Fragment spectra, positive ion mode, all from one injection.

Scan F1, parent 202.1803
(202.1804 | 100) (C11H24NO2+ (precursor))
(102.0915 | 49) (C5H12NO+ loss of C6H12O)
(62.0606 | 26) (C2H8NO+ loss of C9H16O)
(129.9791 | 6)
(85.0652 | 5) (C5H9O+ loss of C6H15NO)
(111.9683 | 5)
(130.0008 | 2)
(55.9830 | 2)
Result: [M+H]+ of C11H23NO2, probably 4-Hydroxy-1-(2-hydroxyethyl)-2,2,6,6-tetramethylpiperidine, CC1(C)CC(O)CC(C)(C)N1CCO. Likely class: Piperidines. Estimated probability 0.77. RT 514 s.
Structure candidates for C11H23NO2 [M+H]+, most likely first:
4-Hydroxy-1-(2-hydroxyethyl)-2,2,6,6-tetramethylpiperidine, CC1(C)CC(O)CC(C)(C)N1CCO 0.77
1-(2-hydroxyethyl)-2,2,5,6-tetramethylpiperidin-4-ol, CC1C(O)CC(C)(C)N(CCO)C1C 0.04
1-(2-hydroxyethyl)-2,2,5,5-tetramethylpiperidin-4-ol, CC1(C)CN(CCO)C(C)(C)CC1O 0.04
not listed 0.15

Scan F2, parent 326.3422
(326.3418 | 100) (C21H44NO+ (precursor))
(90.9768 | 9)
(102.0915 | 7) (C5H12NO+)
(57.0704 | 6) (C4H9+)
(71.0862 | 6) (C5H11+)
(88.0757 | 5) (C4H10NO+)
(305.8276 | 5)
(160.9414 | 4)
Result: Best ion formula, uncertain: C21H44NO+. Estimated probability 0.86. RT 555 s.

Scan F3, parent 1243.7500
(204.0873 | 100) (C8H14NO5+)
(186.0764 | 74) (C8H12NO4+)
(366.1418 | 57)
(138.0557 | 40) (C7H8NO2+)
(144.0662 | 39) (C6H10NO3+)
(126.0552 | 34) (C6H8NO2+)
(168.0657 | 13) (C8H10NO3+)
(264.2693 | 8) (C18H34N+)
(1113.8779 | 7)
(60.0450 | 7) (C2H6NO+)
(121.9312 | 5)
(68.9161 | 5)
(108.0440 | 5) (C6H6NO+)
(115.9388 | 5)
(123.0620 | 5)
(69.0652 | 5)
(75.9060 | 5)
(67.8957 | 4)
Result: [M+H]+ of C60H110N2O24; a weak lead is iGb4Cer t18:0/16:1, CCCCCCC=CCCCCCCCC(=O)NC(COC1OC(CO)C(OC2OC(CO)C(O)C(OC3OC(CO)C(O)C(OC4OC(CO)C(O)C(O)C4NC(C)=O)C3O)C2O)C(O)C1O)C(O)C(O)CCCCCCCCCCCCCC or something close to it. Estimated probability 0.52. RT 547 s.

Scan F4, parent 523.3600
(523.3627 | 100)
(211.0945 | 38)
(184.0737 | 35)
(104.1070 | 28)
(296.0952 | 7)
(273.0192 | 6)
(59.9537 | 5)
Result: Best ion formula, uncertain: C26H53NO7P+. What was isolated is the M+1 isotope of that ion. Estimated probability 0.90. RT 510 s.

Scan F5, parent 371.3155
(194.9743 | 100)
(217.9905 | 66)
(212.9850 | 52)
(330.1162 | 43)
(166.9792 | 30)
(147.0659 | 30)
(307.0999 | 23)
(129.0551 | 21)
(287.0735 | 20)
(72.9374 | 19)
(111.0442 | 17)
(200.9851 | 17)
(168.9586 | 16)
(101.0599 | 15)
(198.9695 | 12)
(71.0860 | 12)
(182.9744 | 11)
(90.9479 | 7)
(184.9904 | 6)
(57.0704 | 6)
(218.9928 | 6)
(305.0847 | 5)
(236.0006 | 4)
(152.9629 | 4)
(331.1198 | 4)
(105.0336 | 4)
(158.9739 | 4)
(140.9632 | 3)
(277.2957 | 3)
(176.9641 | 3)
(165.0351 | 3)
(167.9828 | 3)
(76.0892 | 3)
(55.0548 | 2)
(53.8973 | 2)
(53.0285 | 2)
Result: The ion is C22H43O4+. Some main peaks are unassigned, so the spectrum may be mixed. RT 540 s.

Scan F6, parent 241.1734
(241.1738 | 100) (C13H25N2S+ (precursor))
(100.1123 | 81) (C6H14N+ loss of C7H11NS)
(83.0858 | 26) (C6H11+ loss of C7H14N2S)
(208.8846 | 4)
(77.0172 | 4)
(159.0961 | 3)
(142.0690 | 3)
(179.1293 | 2)
(196.8078 | 2)
(58.9778 | 2)
(57.0706 | 2)
Result: Tentatively N,N'-Dicyclohexylthiourea, S=C(NC1CCCCC1)NC1CCCCC1 (C13H24N2S, [M+H]+). Likely class: Thioureas. Estimated probability 0.62. RT 505 s.
Structure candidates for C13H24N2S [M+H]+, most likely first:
N,N'-Dicyclohexylthiourea, S=C(NC1CCCCC1)NC1CCCCC1 0.62
not listed 0.38

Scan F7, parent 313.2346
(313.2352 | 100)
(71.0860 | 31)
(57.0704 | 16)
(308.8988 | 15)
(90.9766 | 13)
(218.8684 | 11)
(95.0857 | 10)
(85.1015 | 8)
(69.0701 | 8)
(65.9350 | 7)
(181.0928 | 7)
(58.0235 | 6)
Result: Small ions: 95.0857 C7H11+, 85.1015 C6H13+, 71.0860 C5H11+, 69.0701 C5H9+, 57.0704 C4H9+. No formula scored well. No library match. RT 530 s.

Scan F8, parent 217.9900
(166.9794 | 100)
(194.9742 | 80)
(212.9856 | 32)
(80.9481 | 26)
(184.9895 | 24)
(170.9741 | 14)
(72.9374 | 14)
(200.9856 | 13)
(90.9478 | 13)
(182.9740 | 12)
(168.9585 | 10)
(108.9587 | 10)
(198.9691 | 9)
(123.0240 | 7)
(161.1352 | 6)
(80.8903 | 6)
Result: Reads as inorganic or metal-containing ion. Estimated probability 0.80. RT 557 s.

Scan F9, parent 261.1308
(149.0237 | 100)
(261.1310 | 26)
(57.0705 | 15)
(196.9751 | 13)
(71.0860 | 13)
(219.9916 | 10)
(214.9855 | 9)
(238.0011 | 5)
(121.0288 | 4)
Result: Small ions: 71.0860 C5H11+, 57.0705 C4H9+. No formula scored well. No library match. RT 556 s.

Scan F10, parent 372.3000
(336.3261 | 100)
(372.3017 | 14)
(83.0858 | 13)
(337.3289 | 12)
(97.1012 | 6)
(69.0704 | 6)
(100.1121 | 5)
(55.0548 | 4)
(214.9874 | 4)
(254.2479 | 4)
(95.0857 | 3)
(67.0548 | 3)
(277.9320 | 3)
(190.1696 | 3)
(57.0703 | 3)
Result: Small ions: 97.1012 C7H13+, 83.0858 C6H11+, 69.0704 C5H9+. No formula scored well. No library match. RT 511 s.

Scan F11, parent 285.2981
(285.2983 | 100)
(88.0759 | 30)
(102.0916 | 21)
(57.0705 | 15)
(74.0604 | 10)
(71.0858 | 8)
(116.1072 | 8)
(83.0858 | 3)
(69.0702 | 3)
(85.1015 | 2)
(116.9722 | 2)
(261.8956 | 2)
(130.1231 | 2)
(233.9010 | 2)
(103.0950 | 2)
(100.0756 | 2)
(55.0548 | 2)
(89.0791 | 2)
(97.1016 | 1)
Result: Small ions: 85.1015 C6H13+, 83.0858 C6H11+, 74.0604 C3H8NO+, 71.0858 C5H11+, 69.0702 C5H9+, 57.0705 C4H9+, 55.0548 C4H7+. No formula scored well. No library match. RT 509 s.

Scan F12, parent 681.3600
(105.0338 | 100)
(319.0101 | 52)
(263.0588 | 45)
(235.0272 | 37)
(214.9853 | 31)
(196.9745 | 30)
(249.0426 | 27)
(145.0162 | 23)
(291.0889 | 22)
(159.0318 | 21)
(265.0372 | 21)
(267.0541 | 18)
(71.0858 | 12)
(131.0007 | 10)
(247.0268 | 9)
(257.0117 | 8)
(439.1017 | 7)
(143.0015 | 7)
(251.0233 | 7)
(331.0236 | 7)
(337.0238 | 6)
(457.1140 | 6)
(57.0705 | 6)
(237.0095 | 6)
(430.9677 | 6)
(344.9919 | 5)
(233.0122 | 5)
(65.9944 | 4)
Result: Small ions: 71.0858 C5H11+, 57.0705 C4H9+. No formula scored well. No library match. RT 540 s.

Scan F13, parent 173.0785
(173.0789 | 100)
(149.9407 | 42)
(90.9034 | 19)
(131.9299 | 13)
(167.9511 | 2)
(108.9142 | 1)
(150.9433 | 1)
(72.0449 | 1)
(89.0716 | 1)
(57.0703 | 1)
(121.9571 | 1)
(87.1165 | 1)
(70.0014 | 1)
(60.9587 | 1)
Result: Reads as inorganic or metal-containing ion. Estimated probability 0.80. RT 534 s.

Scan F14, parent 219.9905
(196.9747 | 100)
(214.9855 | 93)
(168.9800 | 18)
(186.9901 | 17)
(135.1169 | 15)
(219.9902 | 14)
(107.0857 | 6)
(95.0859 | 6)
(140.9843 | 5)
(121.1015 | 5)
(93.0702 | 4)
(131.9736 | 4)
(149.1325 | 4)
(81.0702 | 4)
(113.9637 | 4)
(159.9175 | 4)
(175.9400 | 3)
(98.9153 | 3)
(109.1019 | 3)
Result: Reads as inorganic or metal-containing ion. This scan alone may not settle the call. Estimated probability 0.78. RT 530 s.

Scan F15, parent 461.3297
(119.0164 | 100) (C4H7O2S+)
(105.0007 | 51) (C3H5O2S+)
(57.0706 | 40) (C4H9+)
(71.0860 | 34) (C5H11+)
(73.0289 | 13) (C3H5O2+)
(85.1015 | 12) (C6H13+)
(87.0444 | 9) (C4H7O2+)
(191.0376 | 9) (C7H11O4S+)
(77.0061 | 6) (C2H5OS+)
(148.9977 | 6)
(55.0184 | 6) (C3H3O+)
(185.8588 | 5)
(97.0815 | 5)
(134.1562 | 5)
(180.7930 | 5)
Result: Best ion formula, uncertain: C25H49O5S+. Estimated probability 0.82. RT 544 s.

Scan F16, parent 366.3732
(366.3740 | 100) (C24H48NO+ (precursor))
(284.2950 | 85) (C18H38NO+ loss of C6H10)
(285.2971 | 10)
(186.0764 | 9)
(138.0552 | 8)
(144.0660 | 7)
(88.0759 | 6) (C4H10NO+)
(126.0552 | 5)
(57.0705 | 5) (C4H9+)
(204.0879 | 4)
(102.0916 | 3)
(91.9312 | 2)
(168.0668 | 2)
Result: Best ion formula, uncertain: C24H48NO+. Estimated probability 0.82. RT 552 s.

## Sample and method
Sample origin: Mus musculus
Instrument: Q Exactive
Study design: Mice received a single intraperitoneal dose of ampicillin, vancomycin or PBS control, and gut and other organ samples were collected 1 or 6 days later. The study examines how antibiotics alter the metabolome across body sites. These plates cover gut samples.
Material: duodenum
Method: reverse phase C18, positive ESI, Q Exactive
Extract: methanol-water (1:1)
Dataset: ABX 3D Mouse Plates 1-16
Accession: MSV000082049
